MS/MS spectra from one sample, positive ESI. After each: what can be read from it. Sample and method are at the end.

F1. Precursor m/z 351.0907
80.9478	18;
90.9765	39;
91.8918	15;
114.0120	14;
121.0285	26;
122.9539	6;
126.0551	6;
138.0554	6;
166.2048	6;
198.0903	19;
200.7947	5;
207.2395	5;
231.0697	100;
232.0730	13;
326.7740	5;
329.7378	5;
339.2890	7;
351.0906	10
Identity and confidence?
Low-mass fragments fit 138.0554 C7H8NO2+, 126.0551 C6H8NO2+. Formula: undetermined. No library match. RT = 243 s

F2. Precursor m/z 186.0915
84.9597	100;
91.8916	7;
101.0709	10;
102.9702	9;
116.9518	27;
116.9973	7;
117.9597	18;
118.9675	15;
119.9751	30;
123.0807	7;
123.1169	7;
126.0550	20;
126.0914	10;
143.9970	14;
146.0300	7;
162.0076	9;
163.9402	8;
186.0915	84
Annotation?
Low-mass fragments fit 123.1169 C9H15+. Formula: undetermined. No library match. RT = 244 s

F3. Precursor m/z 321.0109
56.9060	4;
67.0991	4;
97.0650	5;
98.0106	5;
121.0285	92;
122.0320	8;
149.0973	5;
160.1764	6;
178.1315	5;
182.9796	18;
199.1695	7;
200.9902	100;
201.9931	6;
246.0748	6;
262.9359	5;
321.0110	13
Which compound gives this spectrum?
Formula candidates: C12H9N4O3S2+ (54% of fragment height). Under C12H9N4O3S2+: peaks explained: 200.9902 C5H5N4OS2+, 182.9796 C5H3N4S2+, 121.0285 C7H5O2+. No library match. RT = 251 s

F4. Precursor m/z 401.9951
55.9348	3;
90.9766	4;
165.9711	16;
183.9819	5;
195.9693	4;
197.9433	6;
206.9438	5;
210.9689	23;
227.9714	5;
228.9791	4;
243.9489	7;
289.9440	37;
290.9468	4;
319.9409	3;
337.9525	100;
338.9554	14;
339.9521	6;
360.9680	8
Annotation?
Likely inorganic or metal-containing ion. (p = 0.65). RT = 265 s

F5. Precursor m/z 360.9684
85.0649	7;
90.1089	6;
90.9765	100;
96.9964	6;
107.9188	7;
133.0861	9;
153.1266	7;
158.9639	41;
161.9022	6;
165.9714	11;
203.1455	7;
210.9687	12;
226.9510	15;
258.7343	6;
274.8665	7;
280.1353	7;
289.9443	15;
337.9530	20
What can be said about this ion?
Likely inorganic or metal-containing ion. (p = 0.65). RT = 266 s

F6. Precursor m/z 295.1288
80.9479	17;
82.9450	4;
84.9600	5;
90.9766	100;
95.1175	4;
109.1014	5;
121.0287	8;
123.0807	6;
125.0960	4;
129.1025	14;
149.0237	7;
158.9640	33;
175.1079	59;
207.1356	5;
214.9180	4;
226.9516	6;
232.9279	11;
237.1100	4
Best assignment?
Low-mass fragments fit 129.1025 C6H13N2O+, 123.0807 C8H11O+. Formula: undetermined. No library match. RT = 272 s

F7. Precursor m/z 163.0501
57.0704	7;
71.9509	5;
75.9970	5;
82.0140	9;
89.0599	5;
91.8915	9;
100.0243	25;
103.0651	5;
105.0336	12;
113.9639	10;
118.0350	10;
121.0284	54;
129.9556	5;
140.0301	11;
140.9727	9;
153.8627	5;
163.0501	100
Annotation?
C8H7N2O2+; most likely C8H6N2O2 as [M+H]+. No structure assigned. RT = 278 s

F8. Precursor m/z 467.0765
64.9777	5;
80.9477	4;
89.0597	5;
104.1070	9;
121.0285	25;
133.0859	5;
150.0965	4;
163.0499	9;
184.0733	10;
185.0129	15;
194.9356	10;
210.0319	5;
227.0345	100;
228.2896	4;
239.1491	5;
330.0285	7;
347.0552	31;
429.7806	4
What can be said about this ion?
Low-mass fragments fit 104.1070 C5H14NO+, 89.0597 C4H9O2+. Formula candidates: C21H21Cl2N2O6+ (77% of fragment height). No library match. RT = 298 s

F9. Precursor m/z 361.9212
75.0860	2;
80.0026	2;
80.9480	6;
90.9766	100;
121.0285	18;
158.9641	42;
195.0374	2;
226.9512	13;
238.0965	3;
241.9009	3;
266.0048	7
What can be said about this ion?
Likely inorganic or metal-containing ion. (p = 0.65). RT = 308 s

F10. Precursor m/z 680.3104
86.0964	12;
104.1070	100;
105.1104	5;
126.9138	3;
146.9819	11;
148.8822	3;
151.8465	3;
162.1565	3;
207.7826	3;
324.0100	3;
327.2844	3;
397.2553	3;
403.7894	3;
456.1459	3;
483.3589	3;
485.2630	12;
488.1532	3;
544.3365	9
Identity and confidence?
Low-mass fragments fit 104.1070 C5H14NO+, 86.0964 C5H12N+. Commonly read as 104.1070 (choline), though other structures fit. Formula: undetermined. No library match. RT = 326 s

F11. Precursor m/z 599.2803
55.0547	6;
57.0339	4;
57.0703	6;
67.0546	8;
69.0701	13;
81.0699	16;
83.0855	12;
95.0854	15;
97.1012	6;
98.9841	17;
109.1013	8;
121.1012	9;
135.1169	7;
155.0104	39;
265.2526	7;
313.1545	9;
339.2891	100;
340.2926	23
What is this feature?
Low-mass fragments fit 135.1169 C10H15+, 121.1012 C9H13+, 109.1013 C8H13+, 97.1012 C7H13+, 95.0854 C7H11+, 83.0855 C6H11+, 81.0699 C6H9+, 69.0701 C5H9+, 67.0546 C5H7+, 57.0703 C4H9+, 55.0547 C4H7+. Formula: undetermined. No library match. RT = 327 s

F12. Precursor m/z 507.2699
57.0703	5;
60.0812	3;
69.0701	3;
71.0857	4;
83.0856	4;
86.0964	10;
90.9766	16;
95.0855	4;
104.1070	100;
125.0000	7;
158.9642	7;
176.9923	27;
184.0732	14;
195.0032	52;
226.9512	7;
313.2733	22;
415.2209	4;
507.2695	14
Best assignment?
The ion is C22H45NaO9P+. RT = 341 s

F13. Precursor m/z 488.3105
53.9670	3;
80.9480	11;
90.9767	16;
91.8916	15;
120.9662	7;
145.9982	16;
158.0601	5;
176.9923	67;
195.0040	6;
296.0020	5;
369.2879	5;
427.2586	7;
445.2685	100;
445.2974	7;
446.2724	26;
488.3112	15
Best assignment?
Probably LPE O-18:1, C23H48NO6P, as [M+Na]+. (p = 0.70). RT = 357 s.
Annotated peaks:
- 145.9982 C2H6NNaO3P+
- 158.0601 C10H8NO+
- 176.9923 C3H7NaO5P+
- 427.2586 C21H41NaO5P+ (C2H7NO lost)
- 445.2685 C21H43NaO6P+ (C2H5N lost)
- 488.3112 precursor

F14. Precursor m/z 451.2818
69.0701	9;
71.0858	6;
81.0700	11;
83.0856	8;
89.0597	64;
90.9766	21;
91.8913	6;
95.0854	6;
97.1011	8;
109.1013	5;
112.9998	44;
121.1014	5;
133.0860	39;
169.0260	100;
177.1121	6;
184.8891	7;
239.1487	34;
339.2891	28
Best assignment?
C22H44O7P+; most likely C22H43O7P as [M+H]+. No structure assigned. (p = 0.85). RT = 407 s.
Annotated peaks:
- 69.0701 C5H9+
- 71.0858 C5H11+
- 81.0700 C6H9+
- 83.0856 C6H11+
- 89.0597 C4H9O2+
- 95.0854 C7H11+
- 97.1011 C7H13+
- 109.1013 C8H13+
- 112.9998 CH6O4P+
- 121.1014 C9H13+
- 133.0860 C6H13O3+
- 169.0260 C4H10O5P+
- 177.1121 C8H17O4+
- 339.2891 C21H39O3+
Possible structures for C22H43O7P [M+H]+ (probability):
- 21% CCCCCCCCC=CCCCCCCCC(=O)OCC(O)COP(=O)(O)OC
- 3% CCCCCCCCC=CCCCCCCCC(=O)OC(CO)COP(=O)(O)OC
- 76% other

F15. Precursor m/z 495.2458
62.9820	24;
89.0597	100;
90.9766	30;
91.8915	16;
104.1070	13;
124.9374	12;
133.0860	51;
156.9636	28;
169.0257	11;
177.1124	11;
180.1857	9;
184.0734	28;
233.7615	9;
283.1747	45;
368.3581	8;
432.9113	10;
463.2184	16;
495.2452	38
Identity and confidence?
Low-mass fragments fit 133.0860 C6H13O3+, 104.1070 C5H14NO+, 89.0597 C4H9O2+. Commonly read as 133.0860 (polyethylene glycol unit), 89.0597 (polyethylene glycol unit), though other structures fit. Formula: undetermined. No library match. RT = 409 s

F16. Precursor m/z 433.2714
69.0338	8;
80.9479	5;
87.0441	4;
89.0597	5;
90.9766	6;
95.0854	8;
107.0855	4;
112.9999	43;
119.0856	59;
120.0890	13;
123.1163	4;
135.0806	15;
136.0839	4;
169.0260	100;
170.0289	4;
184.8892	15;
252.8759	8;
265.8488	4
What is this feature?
Ion formula probably C22H42O6P+. This ion alone may not settle the call. (p = 0.82). RT = 409 s.
Annotated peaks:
- 69.0338 C4H5O+
- 87.0441 C4H7O2+
- 95.0854 C7H11+
- 112.9999 CH6O4P+
- 119.0856 C9H11+
- 135.0806 C9H11O+
- 169.0260 C4H10O5P+

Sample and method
Source: Homo sapiens
Mass spectrometer: Q Exactive
Preparation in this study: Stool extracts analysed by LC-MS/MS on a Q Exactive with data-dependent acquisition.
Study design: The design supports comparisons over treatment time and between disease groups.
This injection: clinical group: Crohn's disease; material: feces; time: week 0
Title: Untargeted Metabolomics Samples UCSD
Accession: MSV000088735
